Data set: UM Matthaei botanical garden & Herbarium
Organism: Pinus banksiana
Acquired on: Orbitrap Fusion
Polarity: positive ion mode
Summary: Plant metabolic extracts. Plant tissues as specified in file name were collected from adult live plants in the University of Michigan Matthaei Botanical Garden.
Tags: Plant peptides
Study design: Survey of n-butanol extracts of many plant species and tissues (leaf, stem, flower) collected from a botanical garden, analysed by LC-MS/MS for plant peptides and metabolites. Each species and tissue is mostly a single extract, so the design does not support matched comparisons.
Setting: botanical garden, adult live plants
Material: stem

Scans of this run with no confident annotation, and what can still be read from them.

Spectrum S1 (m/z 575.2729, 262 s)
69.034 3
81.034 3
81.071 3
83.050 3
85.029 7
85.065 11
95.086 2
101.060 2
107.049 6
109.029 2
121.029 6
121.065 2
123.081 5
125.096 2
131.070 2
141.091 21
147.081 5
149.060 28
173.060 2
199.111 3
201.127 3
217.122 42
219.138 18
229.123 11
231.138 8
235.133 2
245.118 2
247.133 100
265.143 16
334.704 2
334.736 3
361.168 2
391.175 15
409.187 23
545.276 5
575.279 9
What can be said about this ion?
By mass alone: 141.091 C8H13O2+, 123.081 C8H11O+, 107.049 C7H7O+, 85.065 C5H9O+, 85.029 C4H5O2+.

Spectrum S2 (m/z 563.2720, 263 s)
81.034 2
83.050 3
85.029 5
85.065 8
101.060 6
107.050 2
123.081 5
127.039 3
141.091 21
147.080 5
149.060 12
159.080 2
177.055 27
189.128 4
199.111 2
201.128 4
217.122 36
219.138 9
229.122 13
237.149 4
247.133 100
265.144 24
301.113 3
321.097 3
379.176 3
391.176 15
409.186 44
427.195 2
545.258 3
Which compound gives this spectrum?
By mass alone: 141.091 C8H13O2+, 123.081 C8H11O+, 101.060 C5H9O2+, 85.065 C5H9O+. Tentative formulas, best first: C25H44N2O10P+ (100% of fragment height); C27H39N4O9+ (100% of fragment height).

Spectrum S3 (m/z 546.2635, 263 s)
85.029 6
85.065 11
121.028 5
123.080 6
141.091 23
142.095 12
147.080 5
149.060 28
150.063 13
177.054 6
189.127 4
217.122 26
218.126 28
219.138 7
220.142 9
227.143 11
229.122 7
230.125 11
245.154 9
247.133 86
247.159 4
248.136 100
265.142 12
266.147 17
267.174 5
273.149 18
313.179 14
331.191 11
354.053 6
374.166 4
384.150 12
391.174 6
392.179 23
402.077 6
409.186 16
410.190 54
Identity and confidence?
Ion formula C26H41O12+; adduct and structure open. The selected precursor is its M+1 isotope peak.

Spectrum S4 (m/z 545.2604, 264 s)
85.029 4 C4H5O2+
85.065 8 C5H9O+
101.060 3
107.050 3
121.029 3
123.081 4 C8H11O+
125.096 2
141.091 19 C8H13O2+
147.080 3
149.060 19 C9H9O2+
177.055 7 C10H9O3+
189.128 3
201.128 3
217.122 24 C14H17O2+
219.138 10 C14H19O2+
229.122 10 C15H17O2+
247.133 100 C15H19O3+
265.144 16 C15H21O4+
379.174 2
383.146 4
391.175 13
409.186 35 C21H29O8+
What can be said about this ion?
C26H41O12+; most likely C26H40O12 as [M+H]+. No structure assigned. (p = 0.87)

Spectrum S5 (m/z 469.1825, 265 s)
71.050 2
81.034 13 C5H5O+
83.050 6 C5H7O+
99.044 5 C5H7O2+
103.039 2
109.029 7 C6H5O2+
117.055 3
127.039 4 C6H7O3+
175.087 4
191.082 61 C10H11N2O2+
271.108 5 C15H15N2O3+
289.118 19 C15H17N2O4+
307.129 100 C15H19N2O5+
325.140 87 C15H21N2O6+
331.129 19 C17H19N2O5+
349.139 15 C17H21N2O6+
371.160 5 C20H23N2O5+ loss of CH6O5
389.170 8 C20H25N2O6+ loss of CH4O4
397.140 16 C21H21N2O6+ loss of H8O4
415.150 27 C21H23N2O7+ loss of 3 H2O
433.161 25 C21H25N2O8+ loss of 2 H2O
451.171 24 C21H27N2O9+ loss of H2O
Which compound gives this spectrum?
Best ion formula, uncertain: C21H29N2O10+. (p = 0.85)

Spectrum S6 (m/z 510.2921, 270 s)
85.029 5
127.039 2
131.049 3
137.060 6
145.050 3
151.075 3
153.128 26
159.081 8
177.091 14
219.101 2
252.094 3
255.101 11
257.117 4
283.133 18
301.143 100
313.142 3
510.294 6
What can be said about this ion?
Best ion formula, uncertain: C23H44NO11+. A better scan would help confirm this. Some main peaks are unassigned, so the spectrum may be mixed.

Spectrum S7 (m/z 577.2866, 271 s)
85.065 11 C5H9O+
93.070 2
95.086 4
105.070 4 C8H9+
107.086 4 C8H11+
111.081 5 C7H11O+
121.102 3
125.096 5 C8H13O+
127.039 3
131.086 10 C10H11+
145.101 22 C11H13+
147.117 11 C11H15+
159.117 6 C12H15+
177.164 4 C13H21+
187.148 69 C14H19+
197.132 3
205.159 100 C14H21O+
215.143 14 C15H19O+
233.154 84 C15H21O2+
247.133 3
251.164 20 C15H23O3+
263.127 4
377.197 10
395.207 26 C21H31O7+
What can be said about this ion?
Best ion formula, uncertain: C27H45O13+. (p = 0.79)

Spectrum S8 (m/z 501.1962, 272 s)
85.029 4 C4H5O2+
85.065 19 C5H9O+
95.086 2 C7H11+
99.044 2
99.081 2
101.060 2 C5H9O2+
107.050 2 C7H7O+
107.086 2
121.028 2
123.081 4 C8H11O+
127.039 2 C6H7O3+
137.060 2 C8H9O2+
139.075 2
141.091 17 C8H13O2+
147.080 5 C10H11O+
149.059 19 C9H9O2+
163.111 3 C11H15O+
177.054 8 C10H9O3+
191.107 4 C12H15O2+
201.128 3 C14H17O+
207.100 5
217.122 15 C14H17O2+
219.138 9 C14H19O2+
229.122 5 C15H17O2+
247.133 48 C15H19O3+
265.144 6 C15H21O4+
284.730 2
289.143 2
317.084 26
322.107 2
335.096 8
347.942 2
379.174 3 C20H27O7+
391.175 4 C21H27O7+
409.185 31 C21H29O8+ loss of C2H4O4
501.197 100 C23H33O12+ precursor
Identity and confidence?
Best ion formula, uncertain: C23H33O12+. (p = 0.58)

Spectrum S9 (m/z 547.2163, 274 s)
85.065 1 C5H9O+
95.086 1
105.070 1
111.081 1
131.086 2 C10H11+
145.101 4 C11H13+
147.117 2 C11H15+
159.117 1
177.164 1 C13H21+
187.148 15 C14H19+
197.133 1
205.159 21 C14H21O+
215.143 3 C15H19O+
233.154 22 C15H21O2+
251.164 5 C15H23O3+
350.134 2
367.212 1 C20H31O6+
377.196 3
395.207 9 C21H31O7+
547.215 100 C26H36NaO11+ precursor
Identity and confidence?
Best ion formula, uncertain: C26H36NaO11+. Another ion of the same compound would help confirm this. (p = 0.59)

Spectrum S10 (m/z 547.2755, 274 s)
85.065 6 C5H9O+
105.070 4 C8H9+
111.081 4 C7H11O+
131.086 7 C10H11+
145.101 19 C11H13+
147.117 7 C11H15+
177.164 5 C13H21+
187.148 64 C14H19+
205.159 97 C14H21O+
215.143 13 C15H19O+
233.154 100 C15H21O2+
251.164 21 C15H23O3+
350.133 11
367.213 4 C20H31O6+
377.196 13
395.207 45 C21H31O7+
Best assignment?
Best ion formula, uncertain: C26H43O12+. (p = 0.81)

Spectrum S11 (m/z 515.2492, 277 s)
81.034 4
81.071 4
83.050 3
85.029 10 C4H5O2+
85.065 22 C5H9O+
95.086 3
97.029 3
101.060 4
105.070 4
107.050 6 C7H7O+
109.029 4
121.029 4 C7H5O2+
123.081 8 C8H11O+
125.097 3
127.039 4 C6H7O3+
141.091 26 C8H13O2+
147.080 5 C10H11O+
149.060 33 C9H9O2+
159.081 3
163.111 3
177.055 4 C10H9O3+
189.127 3
199.112 4
201.128 5 C14H17O+
217.123 41 C14H17O2+
219.138 17 C14H19O2+
229.122 12 C15H17O2+
235.133 4 C14H19O3+
245.117 5 C15H17O3+
247.133 100 C15H19O3+
263.128 9 C15H19O4+
265.144 15 C15H21O4+
361.165 4
373.164 3
391.175 14
409.186 24 C21H29O8+
Best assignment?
Best ion formula, uncertain: C25H39O11+. (p = 0.74)

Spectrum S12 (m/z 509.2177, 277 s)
99.056 5
107.050 5 C7H7O+
121.065 6 C8H9O+
137.060 100 C8H9O2+
149.059 5 C9H9O2+
149.097 7 C10H13O+
151.076 42 C9H11O2+
161.060 32 C10H9O2+
161.096 5 C11H13O+
163.075 18 C10H11O2+
165.091 6 C10H13O2+
175.075 28 C11H11O2+
177.091 9 C11H13O2+
189.091 57 C12H13O2+
195.102 35 C11H15O3+
207.102 56 C12H15O3+
237.092 6 C16H13O2+
265.087 10 C17H13O3+
277.087 7 C18H13O3+
279.100 6
283.096 8 C17H15O4+
285.112 17 C17H17O4+
297.112 30 C18H17O4+
299.128 5 C18H19O4+
309.113 7 C19H17O4+
311.128 31 C19H19O4+
317.140 8 C18H21O5+
323.129 10 C20H19O4+
337.143 18 C21H21O4+
343.154 6 C20H23O5+
347.113 5 C18H19O7+
355.154 14 C21H23O5+
367.154 5 C22H23O5+
433.163 5 C26H25O6+ loss of C3H8O2
435.238 10
479.205 11 C28H31O7+ loss of CH2O
Which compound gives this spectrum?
C29H33O8+; most likely C29H32O8 as [M+H]+. No structure assigned. (p = 0.84)

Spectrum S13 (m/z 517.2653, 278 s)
81.070 3
85.065 12 C5H9O+
93.070 3
95.086 5 C7H11+
105.070 6 C8H9+
107.086 4 C8H11+
109.029 2
109.102 2
111.081 7 C7H11O+
121.101 3
125.096 4
127.039 3
131.086 10 C10H11+
145.101 25 C11H13+
147.117 11 C11H15+
149.096 2
159.117 6 C12H15+
177.091 2
177.164 6 C13H21+
187.148 76 C14H19+
197.132 4
205.159 100 C14H21O+
213.075 3
215.143 16 C15H19O+
233.154 83 C15H21O2+
251.164 17 C15H23O3+
265.143 2
377.196 15
395.207 24 C21H31O7+
517.269 11 C25H41O11+ precursor
Which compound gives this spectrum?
C25H41O11+; most likely C25H40O11 as [M+H]+. No structure assigned. (p = 0.79)

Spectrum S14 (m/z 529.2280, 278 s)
69.034 4
81.034 2
85.029 3
85.066 7 C5H9O+
95.086 3
97.029 3
101.060 6 C5H9O2+
111.081 5 C7H11O+
121.029 2
123.081 3
127.039 3
137.060 6 C8H9O2+
141.092 4
145.065 25 C10H9O+
147.044 8 C9H7O2+
149.060 3
163.075 5 C10H11O2+
205.159 3
217.123 48 C14H17O2+
227.108 5 C15H15O2+
227.128 3
245.118 100 C15H17O3+
247.133 8 C15H19O3+
263.128 9 C15H19O4+
287.115 7
291.087 3
309.097 7 C15H17O7+
317.087 4
346.030 3
361.164 3
374.769 3
389.160 15
398.767 3
407.171 28 C21H27O8+
469.203 20
529.226 74 C25H37O12+ precursor
Identity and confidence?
Best ion formula, uncertain: C25H37O12+. (p = 0.90)

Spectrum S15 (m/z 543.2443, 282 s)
85.029 2
85.065 4
101.060 4
123.081 2
127.039 3
129.071 2
137.060 4 C8H9O2+
145.065 9 C10H9O+
147.044 16 C9H7O2+
163.076 3
165.055 3
199.112 3
217.123 19 C14H17O2+
221.152 2
227.107 5 C15H15O2+
245.117 100 C15H17O3+
247.133 2
249.109 3
263.129 9 C15H19O4+
291.087 4
309.097 8 C15H17O7+
381.187 3
389.161 10
407.171 25 C21H27O8+
543.242 12 C26H39O12+ precursor
Which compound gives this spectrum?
C26H39O12+; most likely C26H38O12 as [M+H]+. No structure assigned. (p = 0.78)

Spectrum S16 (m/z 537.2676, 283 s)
80.896 1
120.839 1
127.051 2
127.087 1
129.950 1
137.060 2 C8H9O2+
144.014 1
163.076 1
209.034 1
266.092 2
275.096 1
308.102 6
323.106 17
345.190 1
357.205 4 C20H30NaO4+
375.214 38 C20H32NaO5+
537.270 100 C26H42NaO10+ precursor
Annotation?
Best ion formula, uncertain: C26H42NaO10+. (p = 0.81).
Structure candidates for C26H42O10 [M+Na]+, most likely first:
CC12CCC3C(CC(O)C4C(C)(C(=O)O)CCCC34C)(C1)OC2COC1OC(CO)C(O)C(O)C1O 14%
CC1(CCOC2OC(CO)C(O)C(O)C2O)CCC2C(C1)OC(=O)CC1C(C)(C(=O)O)CCCC21C 5%
CC1(CCOC2OC(CO)C(O)C(O)C2O)CCC2C(CC(=O)OC3CCC(C)(C(=O)O)CC32C)C1 4%
not listed 77%
